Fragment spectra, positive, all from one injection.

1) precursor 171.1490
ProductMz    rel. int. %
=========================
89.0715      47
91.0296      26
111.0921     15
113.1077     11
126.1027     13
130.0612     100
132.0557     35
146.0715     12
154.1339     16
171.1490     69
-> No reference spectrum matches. No formula scored well. Small ions: 126.1027 C6H12N3+, 111.0921 C6H11N2+, 89.0715 C3H9N2O+. tR 416 s.

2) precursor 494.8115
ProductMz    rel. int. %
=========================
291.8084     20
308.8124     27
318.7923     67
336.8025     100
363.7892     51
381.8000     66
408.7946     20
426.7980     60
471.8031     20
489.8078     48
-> Reads as inorganic or metal-containing ion. Confidence 0.80. tR 417 s.

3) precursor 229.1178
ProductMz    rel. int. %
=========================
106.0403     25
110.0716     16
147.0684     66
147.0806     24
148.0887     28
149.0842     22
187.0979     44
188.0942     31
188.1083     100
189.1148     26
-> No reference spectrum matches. No formula scored well. Small ions: 110.0716 C5H8N3+, 106.0403 C5H4N3+. Possible markers: 110.0716 (histidine immonium). tR 417 s.

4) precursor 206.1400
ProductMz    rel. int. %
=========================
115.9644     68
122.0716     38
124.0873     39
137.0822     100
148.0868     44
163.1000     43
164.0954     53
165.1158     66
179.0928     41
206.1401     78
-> Best ion formula, uncertain: C10H16N5+. tR 417 s.

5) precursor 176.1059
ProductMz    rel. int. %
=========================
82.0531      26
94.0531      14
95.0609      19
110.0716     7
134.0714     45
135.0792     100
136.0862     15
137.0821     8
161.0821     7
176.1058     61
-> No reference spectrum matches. No formula scored well. Small ions: 134.0714 C7H8N3+, 110.0716 C5H8N3+. tR 418 s.

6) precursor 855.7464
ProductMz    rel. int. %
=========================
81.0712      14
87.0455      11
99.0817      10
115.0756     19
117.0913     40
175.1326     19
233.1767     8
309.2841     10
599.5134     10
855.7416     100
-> Best ion formula, uncertain: C55H99O6+. The call may need more than this one scan. Confidence 0.52. tR 419 s.

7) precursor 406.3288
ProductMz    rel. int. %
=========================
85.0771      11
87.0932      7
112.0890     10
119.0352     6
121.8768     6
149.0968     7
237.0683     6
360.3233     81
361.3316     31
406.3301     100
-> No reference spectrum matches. Ranked ion formulas (unconfirmed): C20H44N3O5+, score 0.10. Neutral losses: CH2O2 to 360.3233. Small ions: 149.0968 C10H13O+. tR 421 s.

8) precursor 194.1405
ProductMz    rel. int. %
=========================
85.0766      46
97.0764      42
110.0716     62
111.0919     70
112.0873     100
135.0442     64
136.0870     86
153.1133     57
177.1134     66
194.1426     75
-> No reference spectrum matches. Ranked ion formulas (unconfirmed): C9H16N5+, score 0.84. Assuming C9H16N5+: fragments: 136.0870 C7H10N3+, 112.0873 C5H10N3+, 111.0919 C6H11N2+, 110.0716 C5H8N3+. Neutral losses: NH3 to 177.1134. tR 422 s.

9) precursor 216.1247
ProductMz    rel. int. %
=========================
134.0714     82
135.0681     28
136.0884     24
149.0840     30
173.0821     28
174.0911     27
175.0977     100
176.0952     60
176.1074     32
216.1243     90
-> Best ion formula, uncertain: C11H14N5+. The call may need more than this one scan. tR 422 s.

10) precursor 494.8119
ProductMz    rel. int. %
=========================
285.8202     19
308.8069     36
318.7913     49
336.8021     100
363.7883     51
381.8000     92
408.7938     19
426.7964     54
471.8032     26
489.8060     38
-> Reads as inorganic or metal-containing ion. Confidence 0.80. tR 423 s.

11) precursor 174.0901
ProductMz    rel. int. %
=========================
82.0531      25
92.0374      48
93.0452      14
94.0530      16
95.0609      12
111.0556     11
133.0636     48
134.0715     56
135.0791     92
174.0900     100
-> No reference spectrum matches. No formula scored well. Small ions: 134.0715 C7H8N3+. tR 423 s.

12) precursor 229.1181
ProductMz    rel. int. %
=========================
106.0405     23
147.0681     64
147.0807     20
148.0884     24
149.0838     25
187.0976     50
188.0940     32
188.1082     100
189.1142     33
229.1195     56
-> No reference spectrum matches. No formula scored well. Small ions: 106.0405 C5H4N3+. tR 423 s.

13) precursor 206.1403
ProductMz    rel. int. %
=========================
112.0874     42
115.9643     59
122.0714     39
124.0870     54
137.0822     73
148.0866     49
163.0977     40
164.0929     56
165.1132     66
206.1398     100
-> Best ion formula, uncertain: C10H16N5+. Confidence 0.68. tR 423 s.

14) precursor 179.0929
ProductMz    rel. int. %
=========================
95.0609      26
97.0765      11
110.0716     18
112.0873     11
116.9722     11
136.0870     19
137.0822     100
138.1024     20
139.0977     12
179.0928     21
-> Peaks explained: 137.0822 C6H9N4+, 136.0870 C7H10N3+, 110.0716 C5H8N3+, 95.0609 C5H7N2+. Likely formula C8H10N4O ([M+H]+, ion C8H11N4O+). Confidence 0.83. tR 424 s.

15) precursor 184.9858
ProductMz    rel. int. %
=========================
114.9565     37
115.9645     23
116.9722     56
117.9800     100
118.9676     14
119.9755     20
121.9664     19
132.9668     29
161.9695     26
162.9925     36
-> Reads as inorganic or metal-containing ion. Confidence 0.80. tR 427 s.

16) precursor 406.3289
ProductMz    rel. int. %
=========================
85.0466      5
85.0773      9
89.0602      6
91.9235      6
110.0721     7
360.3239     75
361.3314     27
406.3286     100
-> Best ion formula, uncertain: C23H45NNaO3+. A better scan would help confirm this. Confidence 0.87. tR 427 s.

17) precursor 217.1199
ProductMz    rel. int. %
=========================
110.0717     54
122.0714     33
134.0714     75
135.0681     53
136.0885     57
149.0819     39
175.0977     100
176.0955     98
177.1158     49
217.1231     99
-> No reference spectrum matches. No formula scored well. Small ions: 134.0714 C7H8N3+, 122.0714 C6H8N3+, 110.0717 C5H8N3+. Possible markers: 110.0717 (histidine immonium). tR 428 s.

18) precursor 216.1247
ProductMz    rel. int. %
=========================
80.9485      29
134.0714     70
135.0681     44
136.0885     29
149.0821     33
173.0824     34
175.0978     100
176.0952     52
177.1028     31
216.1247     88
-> Best ion formula, uncertain: C11H14N5+. The call may need more than this one scan. tR 428 s.

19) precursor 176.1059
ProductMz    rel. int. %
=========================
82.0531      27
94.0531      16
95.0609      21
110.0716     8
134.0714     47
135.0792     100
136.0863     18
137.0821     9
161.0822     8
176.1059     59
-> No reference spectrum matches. No formula scored well. Small ions: 134.0714 C7H8N3+, 110.0716 C5H8N3+. tR 429 s.

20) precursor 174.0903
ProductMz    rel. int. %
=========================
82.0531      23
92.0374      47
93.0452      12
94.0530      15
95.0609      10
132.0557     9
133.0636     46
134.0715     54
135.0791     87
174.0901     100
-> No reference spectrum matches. No formula scored well. Small ions: 134.0715 C7H8N3+, 132.0557 C7H6N3+. tR 429 s.

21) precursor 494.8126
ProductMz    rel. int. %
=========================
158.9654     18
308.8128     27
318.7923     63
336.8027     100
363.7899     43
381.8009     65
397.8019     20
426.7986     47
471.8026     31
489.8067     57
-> Reads as inorganic or metal-containing ion. Confidence 0.80. tR 429 s.

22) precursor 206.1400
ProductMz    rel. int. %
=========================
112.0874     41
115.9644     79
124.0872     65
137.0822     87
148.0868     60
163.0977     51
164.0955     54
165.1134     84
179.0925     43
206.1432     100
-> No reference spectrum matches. No formula scored well. Small ions: 148.0868 C8H10N3+, 124.0872 C6H10N3+, 112.0874 C5H10N3+. tR 430 s.

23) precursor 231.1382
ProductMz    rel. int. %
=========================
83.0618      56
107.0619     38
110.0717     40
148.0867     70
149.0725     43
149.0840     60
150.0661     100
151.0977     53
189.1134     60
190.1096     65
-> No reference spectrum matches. No formula scored well. Small ions: 110.0717 C5H8N3+. Possible markers: 110.0717 (histidine immonium). tR 430 s.

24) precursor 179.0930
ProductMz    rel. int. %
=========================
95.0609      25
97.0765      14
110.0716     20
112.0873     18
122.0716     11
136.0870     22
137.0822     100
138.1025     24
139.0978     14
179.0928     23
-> Likely formula C8H10N4O ([M+H]+, ion C8H11N4O+). Confidence 0.83. tR 431 s.

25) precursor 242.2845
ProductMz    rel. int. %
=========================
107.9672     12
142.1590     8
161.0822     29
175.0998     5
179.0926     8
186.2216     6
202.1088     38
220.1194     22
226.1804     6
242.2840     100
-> Best ion formula, uncertain: C16H36N+. Some main peaks are unassigned, so the spectrum may be mixed. tR 431 s.

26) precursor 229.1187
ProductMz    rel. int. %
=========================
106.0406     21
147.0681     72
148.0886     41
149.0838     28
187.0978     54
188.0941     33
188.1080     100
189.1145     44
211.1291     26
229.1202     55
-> Best ion formula, uncertain: C11H13N6+. The call may need more than this one scan. tR 432 s.

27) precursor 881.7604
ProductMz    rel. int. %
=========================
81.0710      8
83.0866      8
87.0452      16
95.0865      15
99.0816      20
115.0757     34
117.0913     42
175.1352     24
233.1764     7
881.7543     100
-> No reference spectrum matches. No formula scored well. Small ions: 117.0913 C6H13O2+, 115.0757 C6H11O2+. tR 432 s.

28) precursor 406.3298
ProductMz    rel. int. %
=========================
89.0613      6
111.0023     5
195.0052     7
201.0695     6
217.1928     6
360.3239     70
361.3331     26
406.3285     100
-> Best ion formula, uncertain: C23H45NNaO3+. A better scan would help confirm this. Confidence 0.85. tR 433 s.

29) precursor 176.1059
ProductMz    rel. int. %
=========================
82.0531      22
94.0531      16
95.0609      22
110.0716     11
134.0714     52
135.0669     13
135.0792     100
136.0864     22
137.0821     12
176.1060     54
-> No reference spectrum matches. No formula scored well. Small ions: 135.0669 C6H7N4+, 134.0714 C7H8N3+, 110.0716 C5H8N3+. tR 435 s.

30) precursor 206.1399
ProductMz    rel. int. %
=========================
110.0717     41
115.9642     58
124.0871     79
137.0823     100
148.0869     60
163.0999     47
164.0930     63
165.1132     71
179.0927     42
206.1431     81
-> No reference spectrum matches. No formula scored well. Neutral losses: C3H6 to 164.0930. Small ions: 148.0869 C8H10N3+, 137.0823 C6H9N4+, 124.0871 C6H10N3+. tR 436 s.

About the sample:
Source given for the study: environmental samples
Acquired on: Q Exactive
Preparation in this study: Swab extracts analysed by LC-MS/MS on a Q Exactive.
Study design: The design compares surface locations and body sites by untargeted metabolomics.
Material: car surface swab
Area: Driver
Data set: MS Human habitat Group 3
